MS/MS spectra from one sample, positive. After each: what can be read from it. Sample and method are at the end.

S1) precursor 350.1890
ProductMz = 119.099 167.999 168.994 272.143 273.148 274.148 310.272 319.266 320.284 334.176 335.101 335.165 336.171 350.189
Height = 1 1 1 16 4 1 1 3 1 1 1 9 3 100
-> Formula candidates: C18H28N3O2S+ (70% of fragment height). Neutral losses: C6H6 to 272.143. Observed at 439 s.

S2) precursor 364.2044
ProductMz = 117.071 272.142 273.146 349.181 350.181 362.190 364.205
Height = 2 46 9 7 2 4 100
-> Formula candidates: C19H30N3O2S+ (80% of fragment height). Observed at 450 s.

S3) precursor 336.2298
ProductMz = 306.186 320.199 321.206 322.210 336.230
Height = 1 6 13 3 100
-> Ion formula probably C23H30NO+. Observed at 451 s.
Peak formulas, by exact mass: 306.186 C21H24NO+ loss of C2H6; 320.199 C22H26NO+ loss of CH4; 336.230 precursor

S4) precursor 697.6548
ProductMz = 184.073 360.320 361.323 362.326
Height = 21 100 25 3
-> Ion formula probably C44H86N2NaO2+. Another ion of the same compound would help confirm this. Observed at 487 s.
Peak formulas, by exact mass: 360.320 C22H43NNaO+

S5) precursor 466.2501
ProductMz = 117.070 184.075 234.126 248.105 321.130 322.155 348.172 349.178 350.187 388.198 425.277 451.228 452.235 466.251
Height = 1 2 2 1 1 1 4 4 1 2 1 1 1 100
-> Formula candidates: C27H36N3O2S+ (95% of fragment height). Observed at 492 s.

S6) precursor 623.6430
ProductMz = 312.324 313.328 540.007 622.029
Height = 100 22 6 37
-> Ion formula probably C40H83N2O2+. Observed at 500 s.
Peak formulas, by exact mass: 312.324 C20H42NO+

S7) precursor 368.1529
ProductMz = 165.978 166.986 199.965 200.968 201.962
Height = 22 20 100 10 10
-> Ion formula probably C19H30NS3+. Some main peaks are unassigned, so the spectrum may be mixed. Observed at 505 s.

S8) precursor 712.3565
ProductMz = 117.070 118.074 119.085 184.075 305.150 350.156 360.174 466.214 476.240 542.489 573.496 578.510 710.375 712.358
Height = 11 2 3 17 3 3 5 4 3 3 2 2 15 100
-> By mass alone: 117.070 C9H9+. Observed at 544 s.

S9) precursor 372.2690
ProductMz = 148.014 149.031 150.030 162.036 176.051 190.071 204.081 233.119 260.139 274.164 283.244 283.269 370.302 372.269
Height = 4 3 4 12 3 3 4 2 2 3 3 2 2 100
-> Ion formula C24H38NS+; adduct and structure open. A better scan would help confirm this. Observed at 546 s.

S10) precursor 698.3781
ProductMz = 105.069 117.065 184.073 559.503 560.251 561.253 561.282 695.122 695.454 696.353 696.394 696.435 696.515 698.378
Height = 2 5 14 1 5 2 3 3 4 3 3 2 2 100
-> Unassigned. Observed at 549 s.

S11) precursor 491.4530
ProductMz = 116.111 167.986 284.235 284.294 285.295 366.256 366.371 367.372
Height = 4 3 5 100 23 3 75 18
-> Formula candidates: C31H59N2O2+ (43% of fragment height). Observed at 558 s.

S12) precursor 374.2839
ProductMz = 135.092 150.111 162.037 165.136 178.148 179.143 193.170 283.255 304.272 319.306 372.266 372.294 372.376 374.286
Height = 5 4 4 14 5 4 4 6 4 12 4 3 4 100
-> By mass alone: 150.111 C6H16NO3+. Observed at 572 s.

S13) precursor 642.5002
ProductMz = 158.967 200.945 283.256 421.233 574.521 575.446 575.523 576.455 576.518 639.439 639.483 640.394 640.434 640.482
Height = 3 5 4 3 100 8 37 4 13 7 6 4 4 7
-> Reads as inorganic or metal-containing ion. Observed at 582 s.

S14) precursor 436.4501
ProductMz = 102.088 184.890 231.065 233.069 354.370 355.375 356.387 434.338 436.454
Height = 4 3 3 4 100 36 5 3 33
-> Ion formula C29H58NO+; adduct and structure open. A better scan would help confirm this. Observed at 588 s.
Possible structures for C29H57NO [M+H]+ (probability): N-cyclohexyl-N-methyldocosanamide, CCCCCCCCCCCCCCCCCCCCCC(=O)N(C)C1CCCCC1 10%; CCCCCCCCCCCCCCCCCCCCCCC(=O)NC1CCCCC1 (in silico) 7%; other 83%
Peak formulas, by exact mass: 354.370 C23H48NO+ loss of C6H10; 356.387 C23H50NO+ loss of C6H8; 436.454 precursor

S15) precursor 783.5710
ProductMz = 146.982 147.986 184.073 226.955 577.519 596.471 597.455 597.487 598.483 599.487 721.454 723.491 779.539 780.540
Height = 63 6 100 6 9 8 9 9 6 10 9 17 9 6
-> Ion formula probably C42H82NNaO8P+. The selected precursor is its M+1 isotope peak. Observed at 679 s.

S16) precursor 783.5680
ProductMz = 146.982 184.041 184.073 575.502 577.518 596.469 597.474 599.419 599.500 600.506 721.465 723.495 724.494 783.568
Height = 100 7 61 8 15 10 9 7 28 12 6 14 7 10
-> A weak lead: PC 34:1, C42H82NO8P, [M+Na]+. The selected precursor is its M+1 isotope peak. Observed at 724 s.

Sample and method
Source given for the study: animalia
Mass spectrometer: maXis
Preparation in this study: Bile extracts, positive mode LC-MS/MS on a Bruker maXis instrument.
Method: positive mode LC-MS/MS, maXis
Material: bile
Study: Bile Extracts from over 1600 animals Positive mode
Tags: Bile Acids, Animals, Bile Salts
Repository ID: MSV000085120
